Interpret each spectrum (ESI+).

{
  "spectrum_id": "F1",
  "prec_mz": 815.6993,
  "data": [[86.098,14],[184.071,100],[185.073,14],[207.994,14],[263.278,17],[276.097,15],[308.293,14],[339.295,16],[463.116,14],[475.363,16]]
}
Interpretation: Best ion formula, uncertain: C47H96N2O6P+. Elutes at 8.3 min.

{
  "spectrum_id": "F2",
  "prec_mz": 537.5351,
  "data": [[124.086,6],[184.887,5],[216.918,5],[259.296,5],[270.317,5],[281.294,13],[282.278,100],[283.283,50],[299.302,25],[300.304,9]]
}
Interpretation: Likely formula C34H68N2O2 ([M+H]+, ion C34H69N2O2+). Class: Fatty Acyls. Estimated probability 0.82. Elutes at 10.3 min.
Peaks: 270.317 C18H40N+; 281.294 C18H37N2+; 282.278 C18H36NO+
Candidates for C34H68N2O2 [M+H]+, with the chance of each: N-[2-(hexadecanoylamino)ethyl]hexadecanamide, CCCCCCCCCCCCCCCC(=O)NCCNC(=O)CCCCCCCCCCCCCCC (0.29); 2-hexyl-N-[2-(2-hexyldecanoylamino)ethyl]decanamide, CCCCCCCCC(CCCCCC)C(=O)NCCNC(=O)C(CCCCCC)CCCCCCCC (0.04); none of these (0.67)

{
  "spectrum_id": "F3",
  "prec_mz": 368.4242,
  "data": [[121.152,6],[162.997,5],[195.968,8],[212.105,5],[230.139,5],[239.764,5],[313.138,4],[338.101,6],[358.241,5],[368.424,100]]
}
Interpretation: Best ion formula, uncertain: C25H54N+. Elutes at 11.2 min.

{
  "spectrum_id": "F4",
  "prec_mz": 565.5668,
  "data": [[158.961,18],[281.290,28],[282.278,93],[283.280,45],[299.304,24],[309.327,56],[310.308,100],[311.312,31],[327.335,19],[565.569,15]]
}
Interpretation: Best ion formula, uncertain: C36H73N2O2+. Elutes at 10.3 min.

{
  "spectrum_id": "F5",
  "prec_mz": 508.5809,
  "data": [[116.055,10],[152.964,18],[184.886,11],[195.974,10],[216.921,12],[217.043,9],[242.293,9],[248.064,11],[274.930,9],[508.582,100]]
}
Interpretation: Best ion formula, uncertain: C35H74N+. Elutes at 9.8 min.

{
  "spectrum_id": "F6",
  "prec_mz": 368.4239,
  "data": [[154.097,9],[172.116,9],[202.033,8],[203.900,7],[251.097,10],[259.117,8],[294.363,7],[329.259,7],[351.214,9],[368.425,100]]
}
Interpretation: Best ion formula, uncertain: C25H54N+. This scan alone may not settle the call. Elutes at 9.5 min.

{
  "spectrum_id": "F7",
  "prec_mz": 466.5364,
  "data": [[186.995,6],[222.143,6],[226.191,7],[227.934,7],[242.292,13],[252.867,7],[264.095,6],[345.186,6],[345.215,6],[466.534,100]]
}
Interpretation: Best ion formula, uncertain: C32H68N+. This scan alone may not settle the call. Elutes at 13.1 min.

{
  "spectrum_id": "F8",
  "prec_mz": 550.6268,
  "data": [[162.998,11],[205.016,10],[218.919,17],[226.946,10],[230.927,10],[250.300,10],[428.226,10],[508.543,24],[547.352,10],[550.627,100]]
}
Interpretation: Best ion formula, uncertain: C38H80N+. Elutes at 12.6 min.

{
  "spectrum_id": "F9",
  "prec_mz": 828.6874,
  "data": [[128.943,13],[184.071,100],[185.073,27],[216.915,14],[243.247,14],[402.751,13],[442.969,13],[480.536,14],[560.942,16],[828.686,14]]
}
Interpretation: Best ion formula, uncertain: C48H95NO7P+. This scan alone may not settle the call. Elutes at 8.9 min.

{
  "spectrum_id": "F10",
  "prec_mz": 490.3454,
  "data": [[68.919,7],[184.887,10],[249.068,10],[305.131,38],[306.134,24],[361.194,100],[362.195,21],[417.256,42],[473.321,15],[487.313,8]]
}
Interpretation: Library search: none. Tentative formulas, best first: C36H44N+ (score 0.35, explains 41%). Losses from the precursor: NH3 to 473.321. Elutes at 9.6 min.

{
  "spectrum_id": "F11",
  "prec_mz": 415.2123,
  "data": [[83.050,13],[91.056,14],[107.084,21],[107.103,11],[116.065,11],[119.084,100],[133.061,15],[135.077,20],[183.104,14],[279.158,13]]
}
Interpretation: Best ion formula, uncertain: C24H31O6+. This scan alone may not settle the call. Elutes at 5.8 min.

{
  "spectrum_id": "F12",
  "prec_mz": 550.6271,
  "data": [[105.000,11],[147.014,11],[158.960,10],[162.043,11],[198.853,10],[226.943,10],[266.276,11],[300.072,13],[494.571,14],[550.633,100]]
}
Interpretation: Best ion formula, uncertain: C38H80N+. Elutes at 11.5 min.

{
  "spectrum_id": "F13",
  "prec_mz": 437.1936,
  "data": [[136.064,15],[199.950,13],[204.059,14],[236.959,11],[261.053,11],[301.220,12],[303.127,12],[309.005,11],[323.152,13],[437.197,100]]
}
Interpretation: Best ion formula, uncertain: C24H30NaO6+. Another ion of the same compound would help confirm this. Elutes at 5.7 min.

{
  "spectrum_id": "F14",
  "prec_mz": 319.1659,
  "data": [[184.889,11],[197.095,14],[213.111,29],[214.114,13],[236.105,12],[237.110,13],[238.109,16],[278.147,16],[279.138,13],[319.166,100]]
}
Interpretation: Best ion formula, uncertain: C18H19N6+. This scan alone may not settle the call. Elutes at 13.0 min.

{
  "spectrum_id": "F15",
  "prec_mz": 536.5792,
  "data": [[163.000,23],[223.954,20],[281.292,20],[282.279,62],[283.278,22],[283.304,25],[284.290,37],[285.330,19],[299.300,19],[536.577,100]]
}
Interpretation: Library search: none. No formula scored well. Elutes at 11.6 min.

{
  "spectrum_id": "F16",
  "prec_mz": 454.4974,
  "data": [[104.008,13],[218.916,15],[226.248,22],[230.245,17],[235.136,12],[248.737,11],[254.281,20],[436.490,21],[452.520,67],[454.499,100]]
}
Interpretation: Best ion formula, uncertain: C30H64NO+. Much of the strong signal is not assigned to this ion. Elutes at 11.5 min.

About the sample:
Acquired on: maXis
Run details: method: C18 reversed-phase, positive ESI, maXis qTOF; run type: blank
Study: Cross Sectional CF Sputum Samples
Repository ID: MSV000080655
